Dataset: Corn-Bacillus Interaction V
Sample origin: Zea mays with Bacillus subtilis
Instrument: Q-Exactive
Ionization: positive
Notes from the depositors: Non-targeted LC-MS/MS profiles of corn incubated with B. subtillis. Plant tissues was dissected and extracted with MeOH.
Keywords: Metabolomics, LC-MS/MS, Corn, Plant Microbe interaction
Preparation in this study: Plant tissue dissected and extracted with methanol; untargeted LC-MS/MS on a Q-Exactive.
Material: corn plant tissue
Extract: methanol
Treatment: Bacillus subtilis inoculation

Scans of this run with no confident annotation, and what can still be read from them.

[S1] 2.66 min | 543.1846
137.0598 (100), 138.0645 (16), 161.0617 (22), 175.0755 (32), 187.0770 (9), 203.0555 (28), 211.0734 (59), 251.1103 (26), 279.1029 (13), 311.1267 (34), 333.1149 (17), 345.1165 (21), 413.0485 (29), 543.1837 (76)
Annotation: Tentatively COc1cc(C2Oc3c(OC)cc(C=CCOC4OC(CO)C(O)C(O)C4O)cc3C2CO)ccc1O or a related isomer (C26H32O11, [M+Na]+).
Peaks: 543.1837: C26H32NaO11+ (precursor); 413.0485: C18H14NaO10+; 333.1149: C12H22NaO9+; 279.1029: C18H15O3+; 211.0734: C12H12NaO2+; 203.0555: C8H11O6+; 175.0755: C11H11O2+; 137.0598: C8H9O2+
Candidates for C26H32O11 [M+Na]+, with the chance of each: COc1cc(C2Oc3c(OC)cc(C=CCOC4OC(CO)C(O)C(O)C4O)cc3C2CO)ccc1O 0.12; not listed 0.88

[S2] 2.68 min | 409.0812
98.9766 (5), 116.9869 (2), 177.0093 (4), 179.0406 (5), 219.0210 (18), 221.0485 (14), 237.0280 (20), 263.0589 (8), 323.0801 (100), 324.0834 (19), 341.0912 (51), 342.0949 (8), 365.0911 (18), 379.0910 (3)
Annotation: Candidate ion formulas, none certain: C16H17N4O7S+ 0.23. Mass differences fit CO2 to 365.0911, C3H2O3 to 323.0801.

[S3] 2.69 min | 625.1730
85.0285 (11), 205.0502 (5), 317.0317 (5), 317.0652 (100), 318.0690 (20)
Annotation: Ion formula probably C28H33O16+. This scan alone may not settle the call.
Peaks: 317.0652: C16H13O7+; 205.0502: C11H9O4+; 85.0285: C4H5O2+

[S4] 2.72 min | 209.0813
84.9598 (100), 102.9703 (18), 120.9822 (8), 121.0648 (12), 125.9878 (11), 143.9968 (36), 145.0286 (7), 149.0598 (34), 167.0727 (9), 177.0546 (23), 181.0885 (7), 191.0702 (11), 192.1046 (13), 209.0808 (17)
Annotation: Composition C11H13O4+; not identified further. This scan alone may not settle the call. Much of the strong signal is not assigned to this ion.

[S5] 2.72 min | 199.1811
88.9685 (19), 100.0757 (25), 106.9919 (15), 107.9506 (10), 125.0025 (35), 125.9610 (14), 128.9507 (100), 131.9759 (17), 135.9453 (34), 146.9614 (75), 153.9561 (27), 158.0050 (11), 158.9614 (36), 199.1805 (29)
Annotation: Ion formula probably C11H23N2O+. The call may need more than this one scan. Much of the strong signal is not assigned to this ion.

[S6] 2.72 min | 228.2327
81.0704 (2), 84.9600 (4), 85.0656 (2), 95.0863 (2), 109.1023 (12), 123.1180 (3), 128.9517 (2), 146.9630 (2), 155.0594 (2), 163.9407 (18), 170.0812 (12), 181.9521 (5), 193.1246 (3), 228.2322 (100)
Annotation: Ion formula probably C14H30NO+.

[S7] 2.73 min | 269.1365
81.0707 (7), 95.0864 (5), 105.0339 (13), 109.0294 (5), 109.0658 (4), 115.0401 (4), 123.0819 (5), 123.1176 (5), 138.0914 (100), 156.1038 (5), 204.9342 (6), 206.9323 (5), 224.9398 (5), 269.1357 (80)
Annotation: By mass alone: 138.0914 C8H12NO+, 123.1176 C9H15+, 95.0864 C7H11+, 81.0707 C6H9+.

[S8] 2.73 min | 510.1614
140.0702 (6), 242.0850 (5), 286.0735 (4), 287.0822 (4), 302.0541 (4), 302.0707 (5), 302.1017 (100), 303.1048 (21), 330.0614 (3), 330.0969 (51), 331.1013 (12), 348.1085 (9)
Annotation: Ion C23H28NO12+, likely [M+H]+ of C23H27NO12; structure open.
Peaks: 348.1085: C17H18NO7+; 330.0969: C17H16NO6+; 302.1017: C16H16NO5+; 302.0707: C8H16NO11+; 140.0702: C7H10NO2+
